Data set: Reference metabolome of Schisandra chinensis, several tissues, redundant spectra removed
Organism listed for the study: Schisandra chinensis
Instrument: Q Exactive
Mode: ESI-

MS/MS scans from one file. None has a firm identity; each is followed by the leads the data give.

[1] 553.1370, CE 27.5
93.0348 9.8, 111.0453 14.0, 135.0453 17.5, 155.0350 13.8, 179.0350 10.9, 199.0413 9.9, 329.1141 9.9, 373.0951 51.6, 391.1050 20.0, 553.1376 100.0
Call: Small ions: 155.0350 C7H7O4-, 111.0453 C6H7O2-, 93.0348 C6H5O-. Commonly read as 93.0348 (phenolate), though other structures fit. No confident formula. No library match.

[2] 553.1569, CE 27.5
121.0296 20.9 (C7H5O2-), 145.0297 17.5 (C9H5O2-), 165.0557 18.8 (C9H9O3-), 167.0349 17.1 (C8H7O4-), 271.0616 17.3 (C15H11O5-), 313.0720 100.0 (C17H13O6-), 343.0824 75.7 (C18H15O7-), 373.0929 23.6 (C19H17O8-), 391.1420 15.1, 433.1147 17.6 (C21H21O10-)
Call: [M-H]- of C25H30O14; a weak lead is O=C(c1ccccc1)c1c(O)c(C2OC(CO)C(O)C(O)C2O)c(O)c(C2OC(CO)C(O)C(O)C2O)c1O or something close to it.
Chance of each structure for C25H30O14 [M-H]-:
O=C(c1ccccc1)c1c(O)c(C2OC(CO)C(O)C(O)C2O)c(O)c(C2OC(CO)C(O)C(O)C2O)c1O, p=0.26
something else, p=0.74

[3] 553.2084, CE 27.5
146.0376 53.8 (C9H6O2-•), 161.0613 18.8 (C10H9O2-), 164.0479 36.6 (C9H8O3-•), 179.0715 100.0 (C10H11O3-), 328.0957 24.7 (C18H16O6-•), 330.1104 20.7 (C18H18O6-•), 343.1189 86.5 (C19H19O6-), 345.1344 26.4 (C19H21O6-), 355.1182 26.2 (C20H19O6-), 373.1297 40.0 (C20H21O7-)
Call: Ion formula probably C30H33O10-.
